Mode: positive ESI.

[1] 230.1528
117.0689:15 129.0695:14 130.0647:30[C9H8N+] 144.0799:136[C10H10N+] 145.0863:34 160.0742:14 172.0767:18 173.0829:601[C11H11NO+•] 174.0875:76 186.0909:42[C12H12NO+] 187.0974:19 230.1534:999[precursor]
[M+H]+ of C15H19NO; best candidate, uncertain: 3-Methyl-2-pentyl-1H-quinolin-4-one, CCCCCc1[nH]c2ccccc2c(=O)c1C. Retention 7.8 min.
Ranked candidates for C15H19NO [M+H]+: 3-Methyl-2-pentyl-1H-quinolin-4-one, CCCCCc1[nH]c2ccccc2c(=O)c1C (0.61); 1-Methyl-2-pentyl-4(1H)-quinolinone, CCCCCc1cc(=O)c2ccccc2n1C (0.04); 2-methyl-3-pentyl-1H-quinolin-4-one, CCCCCc1c(C)[nH]c2ccccc2c1=O (0.04); something else (0.31)

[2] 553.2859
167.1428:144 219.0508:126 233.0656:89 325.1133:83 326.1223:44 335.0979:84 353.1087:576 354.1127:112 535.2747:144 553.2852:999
Precursor loses H2O to 535.2747. By mass alone: 167.1428 C11H19O+. Retention 7.8 min.

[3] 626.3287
70.0640:184[C4H8N+] 116.0698:132[C5H10NO2+] 183.1485:513[C10H19N2O+] 184.1506:42 188.0445:125[C9H6N3O2+] 206.0551:80[C9H8N3O3+] 211.1438:256[C11H19N2O2+] 229.1534:45[C11H21N2O3+] 273.1336:999[C14H17N4O2+] 274.1368:159 301.1288:286[C15H17N4O3+] 302.1317:59 326.2069:503 327.2115:93 398.1813:162 511.2654:289 512.2673:93 626.3287:175[precursor]
Likely formula C31H43N7O7 ([M+H]+, ion C31H44N7O7+). Retention 7.8 min.

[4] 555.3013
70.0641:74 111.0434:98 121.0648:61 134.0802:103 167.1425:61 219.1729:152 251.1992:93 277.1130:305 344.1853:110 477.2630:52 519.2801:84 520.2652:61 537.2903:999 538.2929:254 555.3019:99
Tentative formulas, best first: C29H44N2NaO7+, score 0.84. The first would be C29H44N2O7 as [M+Na]+. If C29H44N2NaO7+: assigned ions: 537.2903 C29H42N2NaO6+, 344.1853 C20H26NO4+, 251.1992 C16H27O2+, 219.1729 C15H23O+, 167.1425 C11H19O+, 134.0802 C5H12NO3+, 121.0648 C8H9O+, 111.0434 C6H7O2+, 70.0641 C4H8N+. Precursor loses H2O to 537.2903. Retention 8.3 min.

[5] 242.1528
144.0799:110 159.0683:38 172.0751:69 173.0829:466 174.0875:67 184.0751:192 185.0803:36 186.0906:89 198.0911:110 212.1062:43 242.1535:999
Tentative formulas, best first: C16H20NO+, score 0.94. The first would be C16H19NO as [M+H]+. If C16H20NO+: fragments: 212.1062 C14H14NO+, 198.0911 C13H12NO+, 186.0906 C12H12NO+, 184.0751 C12H10NO+, 172.0751 C11H10NO+, 144.0799 C10H10N+. Precursor loses C4H8 to 186.0906. Retention 8.3 min.

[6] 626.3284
70.0644:369[C4H8N+] 116.0696:289[C5H10NO2+] 183.1480:673[C10H19N2O+] 184.1517:104 188.0445:388[C9H6N3O2+] 206.0554:255[C9H8N3O3+] 211.1435:348[C11H19N2O2+] 212.1456:49 229.1544:91[C11H21N2O3+] 273.1335:999[C14H17N4O2+] 274.1364:124 301.1285:332[C15H17N4O3+] 302.1318:56 326.2068:765 327.2102:201 398.1827:195[C22H26N2O5+•] 399.1825:46 511.2654:340 512.2692:112 626.3278:196[precursor]
Likely formula C31H43N7O7 ([M+H]+, ion C31H44N7O7+). Retention 8.4 min.

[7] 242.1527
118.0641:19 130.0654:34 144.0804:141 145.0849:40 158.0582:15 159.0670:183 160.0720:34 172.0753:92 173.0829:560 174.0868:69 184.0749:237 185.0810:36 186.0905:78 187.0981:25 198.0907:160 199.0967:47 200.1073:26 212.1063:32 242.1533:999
Tentative formulas, best first: C16H20NO+, score 0.96. The first would be C16H19NO as [M+H]+. If C16H20NO+: fragments: 212.1063 C14H14NO+, 198.0907 C13H12NO+, 186.0905 C12H12NO+, 184.0749 C12H10NO+, 172.0753 C11H10NO+, 144.0804 C10H10N+, 130.0654 C9H8N+. Precursor loses C4H8 to 186.0905. Retention 8.4 min.

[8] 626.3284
70.0645:376[C4H8N+] 116.0699:256[C5H10NO2+] 183.1486:643[C10H19N2O+] 184.1509:87 188.0448:398[C9H6N3O2+] 189.0479:41 206.0556:195[C9H8N3O3+] 211.1441:406 212.1462:76 229.1548:74 273.1336:999[C14H17N4O2+] 274.1372:168 301.1284:335[C15H17N4O3+] 302.1326:71 326.2076:639[C17H24N7+] 327.2110:136 398.1821:242[C22H26N2O5+•] 399.1844:54 483.2741:49[C30H35N4O2+] 511.2657:380 512.2708:113 626.3281:203[precursor]
Likely formula C31H43N7O7 ([M+H]+, ion C31H44N7O7+). Retention 8.4 min.

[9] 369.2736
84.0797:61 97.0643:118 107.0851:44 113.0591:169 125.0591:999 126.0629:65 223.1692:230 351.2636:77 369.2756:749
Tentative formulas, best first: C20H37N2O4+, score 0.44; C23H38NaO2+, score 0.24. By mass alone: 125.0591 C7H9O2+, 113.0591 C6H9O2+, 97.0643 C6H9O+, 84.0797 C5H10N+. Retention 8.4 min.

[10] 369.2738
84.0805:46[C5H10N+] 97.0640:149[C6H9O+] 99.0433:49[C5H7O2+] 113.0597:158[C6H9O2+] 125.0589:999[C7H9O2+] 126.0619:91 223.1692:269 351.2631:81[C20H35N2O3+] 369.2744:832[precursor]
Likely formula C20H36N2O4 ([M+H]+, ion C20H37N2O4+). Retention 8.4 min.

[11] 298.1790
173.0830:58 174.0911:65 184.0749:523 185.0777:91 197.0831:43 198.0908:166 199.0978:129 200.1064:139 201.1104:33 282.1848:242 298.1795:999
Tentative formulas, best first: C19H24NO2+, score 0.87. The first would be C19H23NO2 as [M+H]+. If C19H24NO2+: fragments: 200.1064 C13H14NO+, 198.0908 C13H12NO+, 184.0749 C12H10NO+, 174.0911 C11H12NO+. Retention 8.4 min.

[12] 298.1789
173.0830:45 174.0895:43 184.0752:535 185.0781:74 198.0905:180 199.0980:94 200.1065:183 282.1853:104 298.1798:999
Tentative formulas, best first: C19H24NO2+, score 0.88. The first would be C19H23NO2 as [M+H]+. If C19H24NO2+: fragment formulas: 200.1065 C13H14NO+, 198.0905 C13H12NO+, 184.0752 C12H10NO+, 174.0895 C11H12NO+. Retention 8.5 min.

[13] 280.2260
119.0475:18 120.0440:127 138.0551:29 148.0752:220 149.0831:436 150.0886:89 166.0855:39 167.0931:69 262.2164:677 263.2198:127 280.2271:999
Likely formula C17H29NO2 ([M+H]+, ion C17H30NO2+). Retention 8.5 min.

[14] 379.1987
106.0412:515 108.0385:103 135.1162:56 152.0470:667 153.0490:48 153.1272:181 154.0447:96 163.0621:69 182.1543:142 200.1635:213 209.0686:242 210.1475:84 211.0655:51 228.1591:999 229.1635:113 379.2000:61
By mass alone: 153.1272 C10H17O+, 135.1162 C10H15+. Retention 8.5 min.

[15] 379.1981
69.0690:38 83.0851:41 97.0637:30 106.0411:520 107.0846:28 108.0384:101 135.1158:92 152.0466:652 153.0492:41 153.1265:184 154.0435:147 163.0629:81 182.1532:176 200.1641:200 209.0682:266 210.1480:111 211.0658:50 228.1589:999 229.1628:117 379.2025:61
By mass alone: 153.1265 C10H17O+, 135.1158 C10H15+. Retention 8.6 min.

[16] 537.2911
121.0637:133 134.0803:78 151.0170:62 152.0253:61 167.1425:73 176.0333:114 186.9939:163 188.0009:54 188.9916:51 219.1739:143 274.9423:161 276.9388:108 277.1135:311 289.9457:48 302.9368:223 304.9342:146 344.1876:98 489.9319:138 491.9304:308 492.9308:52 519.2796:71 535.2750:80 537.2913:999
Precursor loses H2O to 519.2796. By mass alone: 167.1425 C11H19O+, 134.0803 C5H12NO3+. Retention 8.6 min.

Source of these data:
Sample origin: Burkholderia
Instrument: impact
Medium: LB
Time: 48 h
Strain: Burkholderia thailandensis E264
Extract: ethyl acetate
Dataset: Burkholderia trimethoprim LB
